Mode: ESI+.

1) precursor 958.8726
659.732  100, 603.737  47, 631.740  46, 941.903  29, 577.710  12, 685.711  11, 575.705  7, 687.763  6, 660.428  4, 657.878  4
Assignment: The ion is C61H116NO6+. A better scan would help confirm this. Observed at 4355 s.

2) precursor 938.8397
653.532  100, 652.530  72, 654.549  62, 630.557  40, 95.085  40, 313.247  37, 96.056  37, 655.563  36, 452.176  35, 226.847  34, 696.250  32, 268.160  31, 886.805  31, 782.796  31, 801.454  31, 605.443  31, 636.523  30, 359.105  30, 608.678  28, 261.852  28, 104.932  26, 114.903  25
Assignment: Ion formula probably C61H110NO5+. The selected precursor is its M+2 isotope peak. Observed at 4335 s.

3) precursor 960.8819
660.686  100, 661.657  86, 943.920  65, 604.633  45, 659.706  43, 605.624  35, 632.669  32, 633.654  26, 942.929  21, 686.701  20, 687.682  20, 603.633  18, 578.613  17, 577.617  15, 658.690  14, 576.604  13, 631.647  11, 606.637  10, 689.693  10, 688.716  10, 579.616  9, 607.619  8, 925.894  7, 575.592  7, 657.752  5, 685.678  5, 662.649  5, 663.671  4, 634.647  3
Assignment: Ion formula probably C61H116NO6+. The selected precursor is its M+2 isotope peak. Observed at 4362 s.

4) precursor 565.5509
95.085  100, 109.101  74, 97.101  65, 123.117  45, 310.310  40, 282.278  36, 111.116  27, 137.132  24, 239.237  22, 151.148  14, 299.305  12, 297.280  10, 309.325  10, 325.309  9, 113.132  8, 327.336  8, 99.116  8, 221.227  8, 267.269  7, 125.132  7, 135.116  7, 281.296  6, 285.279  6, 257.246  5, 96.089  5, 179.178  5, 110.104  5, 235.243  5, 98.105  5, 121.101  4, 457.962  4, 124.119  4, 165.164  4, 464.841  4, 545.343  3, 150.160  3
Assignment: Tentative formulas, best first: C37H73O3+, score 0.33. Fragments with one fitting formula: 151.148 C11H19+, 137.132 C10H17+, 125.132 C9H17+, 123.117 C9H15+, 113.132 C8H17+, 111.116 C8H15+, 109.101 C8H13+, 99.116 C7H15+, 97.101 C7H13+, 95.085 C7H11+. Observed at 4336 s.

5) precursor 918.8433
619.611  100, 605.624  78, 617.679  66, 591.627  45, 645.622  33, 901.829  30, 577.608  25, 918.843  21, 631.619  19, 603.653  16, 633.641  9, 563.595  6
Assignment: Ion formula probably C58H112NO6+. Observed at 4339 s.

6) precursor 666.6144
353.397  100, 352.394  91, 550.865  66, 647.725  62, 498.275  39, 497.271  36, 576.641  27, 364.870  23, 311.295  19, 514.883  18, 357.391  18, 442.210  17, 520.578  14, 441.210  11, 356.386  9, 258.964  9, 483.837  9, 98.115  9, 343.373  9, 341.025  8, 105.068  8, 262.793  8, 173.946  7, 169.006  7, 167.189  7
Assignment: Ion formula probably C45H80NO2+. A better scan would help confirm this. Observed at 4369 s.

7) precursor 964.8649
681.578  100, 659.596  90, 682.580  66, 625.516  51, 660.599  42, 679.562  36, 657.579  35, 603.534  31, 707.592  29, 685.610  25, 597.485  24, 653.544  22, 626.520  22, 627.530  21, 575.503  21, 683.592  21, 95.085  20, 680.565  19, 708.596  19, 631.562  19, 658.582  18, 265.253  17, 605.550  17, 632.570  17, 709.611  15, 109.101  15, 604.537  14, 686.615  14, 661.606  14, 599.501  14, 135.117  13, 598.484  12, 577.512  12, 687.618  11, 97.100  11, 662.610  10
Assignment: Ion formula probably C63H114NO5+. A better scan would help confirm this. Observed at 4367 s.
Annotated peaks: 95.085 = C7H11+ | 97.100 = C7H13+ | 109.101 = C8H13+ | 135.117 = C10H15+ | 265.253 = C18H33O+ | 575.503 = C37H67O4+ | 597.485 = C39H65O4+ | 598.484 = C38H64NO4+ | 599.501 = C39H67O4+ | 603.534 = C39H71O4+ | 605.550 = C39H73O4+ | 625.516 = C41H69O4+ | 632.570 = C41H76O4+• | 657.579 = C43H77O4+ | 659.596 = C43H79O4+ | 679.562 = C45H75O4+ | 681.578 = C45H77O4+ | 685.610 = C45H81O4+ | 709.611 = C47H81O4+

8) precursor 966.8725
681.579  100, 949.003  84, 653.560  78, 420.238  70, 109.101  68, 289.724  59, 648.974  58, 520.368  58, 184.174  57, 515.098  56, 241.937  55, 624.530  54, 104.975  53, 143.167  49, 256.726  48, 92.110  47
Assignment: Ion formula probably C63H114NO5+. The selected precursor is its M+2 isotope peak. Observed at 4373 s.

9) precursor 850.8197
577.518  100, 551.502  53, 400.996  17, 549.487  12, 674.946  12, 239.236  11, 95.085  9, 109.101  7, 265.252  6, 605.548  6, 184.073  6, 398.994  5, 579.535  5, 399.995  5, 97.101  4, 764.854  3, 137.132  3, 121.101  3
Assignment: Ion formula probably C54H108NO5+. A better scan would help confirm this. Some main peaks are unassigned, so the spectrum may be mixed. Observed at 4366 s.

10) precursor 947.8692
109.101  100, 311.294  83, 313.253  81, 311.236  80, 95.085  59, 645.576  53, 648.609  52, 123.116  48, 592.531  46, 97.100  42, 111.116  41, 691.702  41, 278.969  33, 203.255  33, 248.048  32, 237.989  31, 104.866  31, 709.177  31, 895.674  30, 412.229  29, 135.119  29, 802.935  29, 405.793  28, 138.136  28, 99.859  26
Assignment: Ion formula probably C59H115N2O6+. Another ion of the same compound would help confirm this. Observed at 4359 s.
Annotated peaks: 95.085 = C7H11+ | 97.100 = C7H13+ | 109.101 = C8H13+ | 111.116 = C8H15+ | 123.116 = C9H15+ | 311.236 = C22H31O+ | 311.294 = C20H39O2+ | 313.253 = C22H33O+ | 592.531 = C37H70NO4+ | 645.576 = C37H77N2O6+

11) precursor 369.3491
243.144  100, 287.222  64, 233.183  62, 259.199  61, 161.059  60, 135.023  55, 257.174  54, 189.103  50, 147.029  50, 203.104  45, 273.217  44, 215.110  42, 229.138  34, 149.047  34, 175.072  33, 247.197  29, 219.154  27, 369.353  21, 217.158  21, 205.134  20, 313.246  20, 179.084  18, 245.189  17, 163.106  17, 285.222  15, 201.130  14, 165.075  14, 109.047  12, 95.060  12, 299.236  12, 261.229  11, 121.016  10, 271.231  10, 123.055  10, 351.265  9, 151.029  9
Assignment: The ion is C27H45+. A better scan would help confirm this. Some main peaks are unassigned, so the spectrum may be mixed. Observed at 4340 s.

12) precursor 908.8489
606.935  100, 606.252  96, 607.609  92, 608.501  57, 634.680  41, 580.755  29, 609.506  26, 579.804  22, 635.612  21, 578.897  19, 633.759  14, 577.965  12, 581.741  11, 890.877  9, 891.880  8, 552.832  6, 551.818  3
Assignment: Ion formula probably C57H112NO6+. The selected precursor is its M+2 isotope peak. Observed at 4356 s.

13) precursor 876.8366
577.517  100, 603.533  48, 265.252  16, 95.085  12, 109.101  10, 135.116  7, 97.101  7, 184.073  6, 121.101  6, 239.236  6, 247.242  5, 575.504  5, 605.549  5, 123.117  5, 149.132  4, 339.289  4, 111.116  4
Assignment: Fragments with one fitting formula: 135.116 C10H15+, 121.101 C9H13+, 109.101 C8H13+, 97.101 C7H13+, 95.085 C7H11+. Observed at 4370 s.

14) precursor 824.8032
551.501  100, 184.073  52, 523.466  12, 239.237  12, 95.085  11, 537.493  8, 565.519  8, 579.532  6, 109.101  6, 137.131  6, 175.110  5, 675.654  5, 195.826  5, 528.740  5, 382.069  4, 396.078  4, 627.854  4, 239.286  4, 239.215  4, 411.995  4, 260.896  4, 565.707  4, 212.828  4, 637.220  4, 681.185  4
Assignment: Fragments with one fitting formula: 109.101 C8H13+, 95.085 C7H11+. Observed at 4372 s.

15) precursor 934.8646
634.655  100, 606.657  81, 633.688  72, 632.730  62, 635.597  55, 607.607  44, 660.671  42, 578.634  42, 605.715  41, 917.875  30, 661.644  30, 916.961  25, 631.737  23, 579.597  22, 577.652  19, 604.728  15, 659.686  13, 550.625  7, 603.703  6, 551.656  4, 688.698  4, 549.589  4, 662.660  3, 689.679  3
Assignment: Ion formula probably C59H114NO6+. The selected precursor is its M+2 isotope peak. Observed at 4355 s.

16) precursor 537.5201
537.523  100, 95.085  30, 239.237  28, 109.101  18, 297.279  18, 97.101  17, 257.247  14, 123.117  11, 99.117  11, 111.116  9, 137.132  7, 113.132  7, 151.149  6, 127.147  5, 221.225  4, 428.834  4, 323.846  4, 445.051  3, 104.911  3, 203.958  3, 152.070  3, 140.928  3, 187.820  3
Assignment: Tentative formulas, best first: C35H69O3+, score 0.76. Top candidate: [M+H]+ of C35H68O3. Under C35H69O3+: peaks explained: 297.279 C19H37O2+, 257.247 C16H33O2+, 239.237 C16H31O+, 137.132 C10H17+, 127.147 C9H19+, 123.117 C9H15+, 113.132 C8H17+, 111.116 C8H15+, 109.101 C8H13+, 99.117 C7H15+, 97.101 C7H13+, 95.085 C7H11+. Observed at 4353 s.

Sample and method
Organism: Homo sapiens
Instrument: LTQ Orbitrap Velos
Study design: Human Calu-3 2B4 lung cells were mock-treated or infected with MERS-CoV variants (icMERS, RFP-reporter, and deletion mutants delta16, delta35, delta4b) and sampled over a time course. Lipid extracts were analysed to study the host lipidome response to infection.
Material: Calu-3 2B4 cells
Time: 3 hours
Treatment: MERS-CoV delta16 mutant infection
Method: lipidomics, positive mode
Dataset: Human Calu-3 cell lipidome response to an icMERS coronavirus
